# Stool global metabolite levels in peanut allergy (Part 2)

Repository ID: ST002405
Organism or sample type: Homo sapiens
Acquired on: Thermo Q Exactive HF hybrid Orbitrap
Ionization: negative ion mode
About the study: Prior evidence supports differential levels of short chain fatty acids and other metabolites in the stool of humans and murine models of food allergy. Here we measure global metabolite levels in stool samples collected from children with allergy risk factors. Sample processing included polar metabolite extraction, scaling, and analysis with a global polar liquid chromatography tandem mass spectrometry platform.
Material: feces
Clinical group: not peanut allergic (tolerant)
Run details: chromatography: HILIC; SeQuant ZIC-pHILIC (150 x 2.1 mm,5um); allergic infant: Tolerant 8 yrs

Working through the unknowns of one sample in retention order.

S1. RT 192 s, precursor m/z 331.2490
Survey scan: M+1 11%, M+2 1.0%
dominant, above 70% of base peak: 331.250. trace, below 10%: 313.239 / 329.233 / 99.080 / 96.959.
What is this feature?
C18H35O5-; most likely C18H36O5 as [M-H]-. No structure assigned.

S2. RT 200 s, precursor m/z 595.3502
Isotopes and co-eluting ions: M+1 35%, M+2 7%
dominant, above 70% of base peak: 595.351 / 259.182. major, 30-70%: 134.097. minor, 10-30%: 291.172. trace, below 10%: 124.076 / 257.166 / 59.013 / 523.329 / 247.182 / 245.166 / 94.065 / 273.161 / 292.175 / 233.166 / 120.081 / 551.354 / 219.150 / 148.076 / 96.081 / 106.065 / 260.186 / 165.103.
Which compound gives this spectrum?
[M-H]- of C33H48N4O6, probably Stercobilinogen, CCC1C(=O)NC(Cc2[nH]c(Cc3[nH]c(CC4NC(=O)C(C)C4CC)c(C)c3CCC(=O)O)c(CCC(=O)O)c2C)C1C.
Possible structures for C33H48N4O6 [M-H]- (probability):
  0.73 Stercobilinogen, CCC1C(=O)NC(Cc2[nH]c(Cc3[nH]c(CC4NC(=O)C(C)C4CC)c(C)c3CCC(=O)O)c(CCC(=O)O)c2C)C1C
  0.27 not listed

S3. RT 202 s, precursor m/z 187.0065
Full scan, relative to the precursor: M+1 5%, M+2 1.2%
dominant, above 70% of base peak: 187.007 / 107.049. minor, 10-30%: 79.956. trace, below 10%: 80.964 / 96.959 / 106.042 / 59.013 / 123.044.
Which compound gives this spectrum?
Ion formula probably C7H7O4S-. This spectrum alone may not be enough to confirm it.

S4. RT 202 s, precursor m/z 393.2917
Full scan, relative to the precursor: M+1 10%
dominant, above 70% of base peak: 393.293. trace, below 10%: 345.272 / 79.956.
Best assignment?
Ion formula probably C24H39O4-. What was isolated is the M+2 isotope of that ion.

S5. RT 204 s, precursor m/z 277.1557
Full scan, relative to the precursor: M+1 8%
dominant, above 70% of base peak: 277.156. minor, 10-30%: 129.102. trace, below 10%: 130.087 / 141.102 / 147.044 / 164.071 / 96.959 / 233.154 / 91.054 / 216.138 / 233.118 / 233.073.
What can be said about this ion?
Peaks explained: 233.118 C14H17O3-, 164.071 C9H10NO2-, 147.044 C9H7O2-. C15H21N2O3-; most likely C15H22N2O3 as [M-H]-. No structure assigned.

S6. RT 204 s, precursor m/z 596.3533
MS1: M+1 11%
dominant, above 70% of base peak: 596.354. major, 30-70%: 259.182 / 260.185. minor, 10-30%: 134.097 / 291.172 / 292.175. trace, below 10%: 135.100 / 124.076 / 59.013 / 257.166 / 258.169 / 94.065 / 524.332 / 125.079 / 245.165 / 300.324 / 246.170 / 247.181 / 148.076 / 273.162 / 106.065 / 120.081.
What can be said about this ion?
[M-H]- of C33H48N4O6; best candidate, uncertain: Stercobilinogen, CCC1C(=O)NC(Cc2[nH]c(Cc3[nH]c(CC4NC(=O)C(C)C4CC)c(C)c3CCC(=O)O)c(CCC(=O)O)c2C)C1C. What was isolated is the M+1 isotope of that ion.

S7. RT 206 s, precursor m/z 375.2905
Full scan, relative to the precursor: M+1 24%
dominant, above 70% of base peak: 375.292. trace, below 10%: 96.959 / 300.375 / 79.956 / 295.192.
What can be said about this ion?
Ion formula probably C24H39O3-.

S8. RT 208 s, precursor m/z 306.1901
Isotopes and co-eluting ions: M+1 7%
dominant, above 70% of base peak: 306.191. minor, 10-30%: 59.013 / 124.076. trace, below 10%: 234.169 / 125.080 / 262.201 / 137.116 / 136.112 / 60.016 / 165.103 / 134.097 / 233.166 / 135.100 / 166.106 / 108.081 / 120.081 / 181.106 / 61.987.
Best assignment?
Ion formula probably C17H25N2O3-. What was isolated is the M+1 isotope of that ion.

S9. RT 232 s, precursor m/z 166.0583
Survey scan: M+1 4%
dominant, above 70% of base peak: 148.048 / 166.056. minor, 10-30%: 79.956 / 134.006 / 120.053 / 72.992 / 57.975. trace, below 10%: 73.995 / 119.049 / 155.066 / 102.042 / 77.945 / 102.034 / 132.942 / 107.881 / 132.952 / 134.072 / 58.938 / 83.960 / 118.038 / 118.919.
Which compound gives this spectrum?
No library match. No confident formula. Losses from the precursor: H2O to 148.048, CH2O2 to 120.053.

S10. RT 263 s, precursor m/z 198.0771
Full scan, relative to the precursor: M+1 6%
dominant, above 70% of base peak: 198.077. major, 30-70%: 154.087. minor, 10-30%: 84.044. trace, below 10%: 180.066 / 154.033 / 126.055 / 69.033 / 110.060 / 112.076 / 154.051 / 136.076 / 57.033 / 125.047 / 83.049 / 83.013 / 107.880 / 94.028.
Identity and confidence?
Ion formula probably C9H12NO4-.

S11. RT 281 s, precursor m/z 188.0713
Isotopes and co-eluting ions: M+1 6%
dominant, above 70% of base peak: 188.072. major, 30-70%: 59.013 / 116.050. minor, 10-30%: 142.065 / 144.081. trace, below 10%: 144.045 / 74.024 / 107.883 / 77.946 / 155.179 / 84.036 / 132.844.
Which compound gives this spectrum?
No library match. No confident formula. Losses from the precursor: CO2 to 144.081, CH2O2 to 142.065.

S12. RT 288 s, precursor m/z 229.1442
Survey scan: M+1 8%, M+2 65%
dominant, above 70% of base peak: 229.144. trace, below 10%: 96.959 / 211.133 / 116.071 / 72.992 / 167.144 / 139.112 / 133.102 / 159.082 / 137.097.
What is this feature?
Main product ions: 211.133 C12H19O3-, 167.144 C11H19O-, 159.082 C11H11O-, 137.097 C9H13O-, 133.102 C10H13-. C12H21O4-; most likely C12H22O4 as [M-H]-. No structure assigned.

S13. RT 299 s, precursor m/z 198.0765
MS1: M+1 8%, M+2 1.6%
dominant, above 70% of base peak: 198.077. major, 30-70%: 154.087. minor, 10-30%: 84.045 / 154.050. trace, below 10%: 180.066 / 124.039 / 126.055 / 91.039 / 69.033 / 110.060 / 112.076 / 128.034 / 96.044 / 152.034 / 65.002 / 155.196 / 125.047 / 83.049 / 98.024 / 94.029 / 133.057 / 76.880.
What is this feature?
Ion formula probably C9H12NO4-.

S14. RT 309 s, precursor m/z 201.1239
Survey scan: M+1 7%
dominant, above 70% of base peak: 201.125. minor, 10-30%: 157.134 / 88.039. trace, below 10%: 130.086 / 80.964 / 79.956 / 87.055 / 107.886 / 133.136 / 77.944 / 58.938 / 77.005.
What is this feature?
Composition C9H17N2O3-; not identified further. This scan alone may not settle the call.

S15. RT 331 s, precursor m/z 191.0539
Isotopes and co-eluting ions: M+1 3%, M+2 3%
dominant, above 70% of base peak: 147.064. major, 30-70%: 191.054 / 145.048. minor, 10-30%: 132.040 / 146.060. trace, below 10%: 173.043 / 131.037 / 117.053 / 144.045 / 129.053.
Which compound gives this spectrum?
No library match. No confident formula. Losses from the precursor: CO2 to 147.064, CH2O2 to 145.048.
